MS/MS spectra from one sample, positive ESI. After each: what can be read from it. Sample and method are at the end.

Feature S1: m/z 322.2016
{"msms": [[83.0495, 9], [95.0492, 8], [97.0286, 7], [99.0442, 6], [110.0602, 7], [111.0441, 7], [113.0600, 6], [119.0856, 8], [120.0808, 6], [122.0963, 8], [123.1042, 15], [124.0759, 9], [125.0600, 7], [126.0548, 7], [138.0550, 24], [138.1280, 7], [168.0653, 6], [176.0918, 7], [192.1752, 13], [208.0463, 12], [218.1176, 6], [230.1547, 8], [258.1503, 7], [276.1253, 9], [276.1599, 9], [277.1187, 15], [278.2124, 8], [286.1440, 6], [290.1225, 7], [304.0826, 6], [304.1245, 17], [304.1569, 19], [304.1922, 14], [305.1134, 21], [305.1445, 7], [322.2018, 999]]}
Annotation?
Neutral losses: H2O to 304.1922, CO2 to 278.2124, C2H6O to 276.1599. Best ion formula, uncertain: C18H28NO4+. Confidence 0.88. Retention 0.8 min.

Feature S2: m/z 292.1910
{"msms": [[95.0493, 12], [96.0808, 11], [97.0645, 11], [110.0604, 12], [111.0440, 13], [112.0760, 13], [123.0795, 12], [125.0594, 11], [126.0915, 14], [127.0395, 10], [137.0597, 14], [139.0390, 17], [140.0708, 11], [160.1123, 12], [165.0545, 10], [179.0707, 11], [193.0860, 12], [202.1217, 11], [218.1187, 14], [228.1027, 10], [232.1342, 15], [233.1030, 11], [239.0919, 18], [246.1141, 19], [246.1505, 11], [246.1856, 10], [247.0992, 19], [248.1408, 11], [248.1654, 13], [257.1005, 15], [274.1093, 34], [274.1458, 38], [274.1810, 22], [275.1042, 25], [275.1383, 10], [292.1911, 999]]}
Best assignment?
Neutral losses: H2O to 274.1810, CH2O2 to 246.1856. Peaks explained: 274.1810 C17H24NO2+, 232.1342 C14H18NO2+, 218.1187 C13H16NO2+, 139.0390 C7H7O3+, 137.0597 C8H9O2+, 126.0915 C7H12NO+. Best ion formula, uncertain: C17H26NO3+. Confidence 0.78. Retention 0.8 min.

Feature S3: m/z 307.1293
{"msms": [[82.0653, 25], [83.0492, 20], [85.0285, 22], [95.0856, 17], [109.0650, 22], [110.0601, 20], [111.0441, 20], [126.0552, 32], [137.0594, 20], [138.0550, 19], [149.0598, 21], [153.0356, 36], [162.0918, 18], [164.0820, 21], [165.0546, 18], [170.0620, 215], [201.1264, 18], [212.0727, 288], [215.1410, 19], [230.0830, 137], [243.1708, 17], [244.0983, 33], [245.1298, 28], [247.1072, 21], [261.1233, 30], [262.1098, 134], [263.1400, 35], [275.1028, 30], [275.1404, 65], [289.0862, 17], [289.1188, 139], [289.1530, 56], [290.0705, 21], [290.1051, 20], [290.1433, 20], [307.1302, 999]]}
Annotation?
Neutral losses: H2O to 289.1188, CH4O to 275.1028, CO2 to 263.1400, CH2O2 to 261.1233. Fragments: 289.1188 C15H17N2O4+, 275.1028 C14H15N2O4+, 263.1400 C14H19N2O3+, 126.0552 C6H8NO2+. Best ion formula, uncertain: C15H19N2O5+. Retention 0.8 min.

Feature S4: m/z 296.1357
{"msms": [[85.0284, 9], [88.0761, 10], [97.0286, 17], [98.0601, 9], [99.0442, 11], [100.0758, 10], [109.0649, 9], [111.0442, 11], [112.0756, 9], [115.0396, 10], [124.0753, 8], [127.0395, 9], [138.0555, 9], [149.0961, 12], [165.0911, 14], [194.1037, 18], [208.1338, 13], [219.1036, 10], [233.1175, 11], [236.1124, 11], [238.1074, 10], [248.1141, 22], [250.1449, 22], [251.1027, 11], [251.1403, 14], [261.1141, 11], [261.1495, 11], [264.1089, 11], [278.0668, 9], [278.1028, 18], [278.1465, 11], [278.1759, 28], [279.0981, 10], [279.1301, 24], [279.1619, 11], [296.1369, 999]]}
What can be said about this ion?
Neutral losses: CH4O to 264.1089. Best ion formula, uncertain: C12H18N5O4+. This spectrum alone may not be enough to confirm it. Confidence 0.60. Retention 0.8 min.
Chance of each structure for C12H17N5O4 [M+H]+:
N6,N6-Dimethyladenosine, CN(C)c1ncnc2c1ncn2C1OC(CO)C(O)C1O, p=23%
something else, p=77%

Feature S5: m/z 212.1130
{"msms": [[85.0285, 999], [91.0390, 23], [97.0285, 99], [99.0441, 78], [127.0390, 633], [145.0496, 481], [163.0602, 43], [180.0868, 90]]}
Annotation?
Main product ions: 127.0390 C6H7O3+, 85.0285 C4H5O2+. Tentatively Methyl beta-galactoside, COC1OC(CO)C(O)C(O)C1O or a related isomer (C7H14O6, [M+NH4]+). Likely class: Organooxygen compounds. Confidence 0.50. Retention 0.9 min.
Chance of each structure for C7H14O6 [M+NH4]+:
Methyl beta-galactoside, COC1OC(CO)C(O)C(O)C1O, p=50%
1-(5-hydroxy-4-methoxy-1,3-dioxan-2-yl)ethane-1,2-diol, COC1OC(C(O)CO)OCC1O, p=11%
something else, p=39%

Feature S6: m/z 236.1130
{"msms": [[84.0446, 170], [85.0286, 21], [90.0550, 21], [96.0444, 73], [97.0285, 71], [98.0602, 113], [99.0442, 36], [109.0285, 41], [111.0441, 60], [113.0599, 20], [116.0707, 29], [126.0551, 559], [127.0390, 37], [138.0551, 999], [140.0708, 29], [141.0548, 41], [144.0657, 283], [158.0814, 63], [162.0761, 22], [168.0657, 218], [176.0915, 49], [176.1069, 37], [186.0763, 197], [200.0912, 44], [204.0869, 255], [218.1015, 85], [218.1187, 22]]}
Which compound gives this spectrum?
Neutral losses: CH4O to 204.0869. Fragment formulas: 144.0657 C6H10NO3+, 138.0551 C7H8NO2+, 126.0551 C6H8NO2+. Likely Methyl 2-acetamido-2-deoxy-glucopyranoside, COC1OC(CO)C(O)C(O)C1NC(C)=O or a close isomer (C9H17NO6, [M+H]+). Likely class: Organooxygen compounds. Confidence 0.78. Retention 0.9 min.

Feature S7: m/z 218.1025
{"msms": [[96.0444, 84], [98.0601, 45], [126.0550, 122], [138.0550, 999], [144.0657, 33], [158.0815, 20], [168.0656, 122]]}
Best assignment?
Fragment formulas: 168.0656 C8H10NO3+, 138.0550 C7H8NO2+, 126.0550 C6H8NO2+, 96.0444 C5H6NO+. Tentatively COC1C(CO)OC(O)C(NC(C)=O)C1O or a related isomer (C9H17NO6, [M+H-H2O]+). Likely class: Organooxygen compounds. Confidence 0.50. Retention 0.9 min.
Chance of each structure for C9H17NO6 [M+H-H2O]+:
COC1C(CO)OC(O)C(NC(C)=O)C1O, p=16%
COC1C(O)C(CO)OC(O)C1NC(C)=O, p=16%
COCC1OC(O)C(NC(C)=O)C(O)C1O, p=9%
Methyl 2-acetamido-2-deoxy-glucopyranoside, COC1OC(CO)C(O)C(O)C1NC(C)=O, p=7%
something else, p=52%

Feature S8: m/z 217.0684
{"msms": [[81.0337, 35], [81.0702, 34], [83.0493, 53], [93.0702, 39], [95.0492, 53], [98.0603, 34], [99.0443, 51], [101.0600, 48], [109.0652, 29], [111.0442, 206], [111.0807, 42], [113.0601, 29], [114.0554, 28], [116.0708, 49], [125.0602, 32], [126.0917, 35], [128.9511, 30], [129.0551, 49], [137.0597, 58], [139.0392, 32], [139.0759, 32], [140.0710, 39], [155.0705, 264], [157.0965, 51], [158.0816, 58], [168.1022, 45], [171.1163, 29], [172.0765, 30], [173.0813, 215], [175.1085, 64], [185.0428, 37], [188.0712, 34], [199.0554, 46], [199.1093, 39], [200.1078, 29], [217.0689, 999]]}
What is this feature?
Neutral losses: CH4O to 185.0428. Fragments: 129.0551 C6H9O3+, 111.0442 C6H7O2+, 101.0600 C5H9O2+, 99.0443 C5H7O2+, 95.0492 C6H7O+, 83.0493 C5H7O+. Ion C7H14NaO6+, likely [M+Na]+ of C7H14O6; structure open. Retention 0.9 min.

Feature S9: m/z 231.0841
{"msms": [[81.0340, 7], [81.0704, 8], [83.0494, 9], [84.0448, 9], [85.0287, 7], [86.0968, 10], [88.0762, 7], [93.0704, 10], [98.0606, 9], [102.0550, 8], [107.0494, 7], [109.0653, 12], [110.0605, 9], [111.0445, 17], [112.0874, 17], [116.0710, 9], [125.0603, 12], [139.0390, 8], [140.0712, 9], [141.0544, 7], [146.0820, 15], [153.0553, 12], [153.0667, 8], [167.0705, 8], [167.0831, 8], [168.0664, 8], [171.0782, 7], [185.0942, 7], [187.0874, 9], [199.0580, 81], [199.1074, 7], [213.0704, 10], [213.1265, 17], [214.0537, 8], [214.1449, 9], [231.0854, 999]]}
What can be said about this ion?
Neutral losses: CH4O to 199.0580. Low-mass fragments fit 112.0874 C5H10N3+, 110.0605 C6H8NO+, 93.0704 C7H9+. Formula: undetermined. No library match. Retention 0.9 min.

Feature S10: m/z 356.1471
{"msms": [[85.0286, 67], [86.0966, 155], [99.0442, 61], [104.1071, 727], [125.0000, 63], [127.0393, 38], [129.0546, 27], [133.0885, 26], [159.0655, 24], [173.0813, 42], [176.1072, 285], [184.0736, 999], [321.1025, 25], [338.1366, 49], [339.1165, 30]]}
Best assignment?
Fragment formulas: 184.0736 C5H15NO4P+, 176.1072 C11H14NO+, 104.1071 C5H14NO+, 86.0966 C5H12N+. Tentatively the lipid LPC 5:1;O (C13H26NO8P, [M+H]+). Confidence 0.58. Retention 0.9 min.

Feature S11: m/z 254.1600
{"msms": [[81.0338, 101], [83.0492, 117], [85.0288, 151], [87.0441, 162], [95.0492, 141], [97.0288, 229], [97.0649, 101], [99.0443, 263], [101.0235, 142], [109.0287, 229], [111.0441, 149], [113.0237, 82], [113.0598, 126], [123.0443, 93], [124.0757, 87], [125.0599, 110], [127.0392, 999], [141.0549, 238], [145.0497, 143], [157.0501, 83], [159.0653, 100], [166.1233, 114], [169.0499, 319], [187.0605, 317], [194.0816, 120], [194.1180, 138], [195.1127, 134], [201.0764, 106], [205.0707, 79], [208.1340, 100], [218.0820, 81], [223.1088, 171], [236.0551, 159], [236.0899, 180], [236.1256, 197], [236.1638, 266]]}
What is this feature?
Best ion formula, uncertain: C10H24NO6+. This spectrum alone may not be enough to confirm it. Confidence 0.65. Retention 0.9 min.
Chance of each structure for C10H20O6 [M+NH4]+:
O=CCOCCOCCOCCOCCO, p=16%
OCCOCCOCCOCC1OCCO1 (in silico), p=6%
something else, p=78%

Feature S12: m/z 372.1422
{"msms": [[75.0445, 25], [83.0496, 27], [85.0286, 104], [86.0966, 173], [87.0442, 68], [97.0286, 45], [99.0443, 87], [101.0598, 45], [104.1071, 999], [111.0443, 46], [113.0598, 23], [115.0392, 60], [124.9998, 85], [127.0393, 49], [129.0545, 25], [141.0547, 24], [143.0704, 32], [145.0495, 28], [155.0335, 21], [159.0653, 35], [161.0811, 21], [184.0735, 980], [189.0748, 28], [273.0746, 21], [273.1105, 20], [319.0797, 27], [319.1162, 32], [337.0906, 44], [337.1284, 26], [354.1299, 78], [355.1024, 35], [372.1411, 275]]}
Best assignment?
Main product ions: 184.0735 C5H15NO4P+, 104.1071 C5H14NO+. Ion C13H27NO9P+, likely [M+H]+ of C13H26NO9P; structure open. Likely class: Glycerophospholipids. Confidence 0.95. Retention 1.0 min.

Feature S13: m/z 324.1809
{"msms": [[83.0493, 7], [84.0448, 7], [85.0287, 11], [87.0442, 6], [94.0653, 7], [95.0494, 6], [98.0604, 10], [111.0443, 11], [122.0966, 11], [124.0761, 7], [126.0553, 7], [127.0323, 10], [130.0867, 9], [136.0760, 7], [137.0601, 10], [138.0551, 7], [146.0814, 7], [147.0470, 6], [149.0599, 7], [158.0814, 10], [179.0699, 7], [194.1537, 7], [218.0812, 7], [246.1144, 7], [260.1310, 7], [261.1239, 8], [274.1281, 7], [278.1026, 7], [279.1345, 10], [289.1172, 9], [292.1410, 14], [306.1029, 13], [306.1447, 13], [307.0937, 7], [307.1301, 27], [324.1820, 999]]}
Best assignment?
Assigned ions: 122.0966 C8H12N+, 111.0443 C6H7O2+, 85.0287 C4H5O2+. Best ion formula, uncertain: C17H26NO5+. Confidence 0.54. Retention 1.0 min.
Chance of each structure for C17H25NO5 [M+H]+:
Alloxydim, C=CCON=C(CCC)C1=C(O)C(C(=O)OC)C(C)(C)CC1=O, p=13%
something else, p=87%

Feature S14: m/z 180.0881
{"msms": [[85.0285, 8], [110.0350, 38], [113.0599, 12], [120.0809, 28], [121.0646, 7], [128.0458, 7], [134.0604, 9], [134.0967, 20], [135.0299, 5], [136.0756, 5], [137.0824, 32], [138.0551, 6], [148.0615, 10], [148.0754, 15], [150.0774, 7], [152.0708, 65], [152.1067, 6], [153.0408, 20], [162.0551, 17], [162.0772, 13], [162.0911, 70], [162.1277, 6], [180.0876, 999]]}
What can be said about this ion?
Neutral losses: H2O to 162.0772, CH4O to 148.0615, HNCO to 137.0824. Peaks explained: 162.0772 C7H8N5+, 137.0824 C6H9N4+, 110.0350 C4H4N3O+. Ion C7H10N5O+, likely [M+H]+ of C7H9N5O; structure open. Retention 1.1 min.

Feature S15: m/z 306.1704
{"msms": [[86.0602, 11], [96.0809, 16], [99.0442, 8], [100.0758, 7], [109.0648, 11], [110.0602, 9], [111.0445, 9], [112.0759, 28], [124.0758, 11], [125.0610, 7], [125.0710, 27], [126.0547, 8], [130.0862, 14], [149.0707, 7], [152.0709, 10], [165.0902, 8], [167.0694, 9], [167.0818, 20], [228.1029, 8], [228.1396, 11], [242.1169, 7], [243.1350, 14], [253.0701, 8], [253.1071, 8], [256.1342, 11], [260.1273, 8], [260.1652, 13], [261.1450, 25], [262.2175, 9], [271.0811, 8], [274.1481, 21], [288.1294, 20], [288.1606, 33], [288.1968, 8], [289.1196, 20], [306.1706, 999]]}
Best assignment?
Neutral losses: H2O to 288.1606, CH2O2 to 260.1652. Fragments: 288.1606 C17H22NO3+, 260.1652 C16H22NO2+, 130.0862 C6H12NO2+, 112.0759 C6H10NO+, 96.0809 C6H10N+, 86.0602 C4H8NO+. Best ion formula, uncertain: C17H24NO4+. Confidence 0.90. Retention 1.1 min.

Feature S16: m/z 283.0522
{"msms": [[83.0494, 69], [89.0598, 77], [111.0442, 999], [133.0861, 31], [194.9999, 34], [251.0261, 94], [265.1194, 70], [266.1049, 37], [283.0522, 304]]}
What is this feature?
Low-mass fragments fit 89.0598 C4H9O2+, 83.0494 C5H7O+. Tentative formulas, best first: C17H12ClO2+ 0.87. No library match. Retention 1.1 min.

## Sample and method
Source given for the study: Ocean Environmental Samples
Acquired on: Q Exactive
Method: Q Exactive
Project: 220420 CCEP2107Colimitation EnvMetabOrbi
Keywords: Ocean
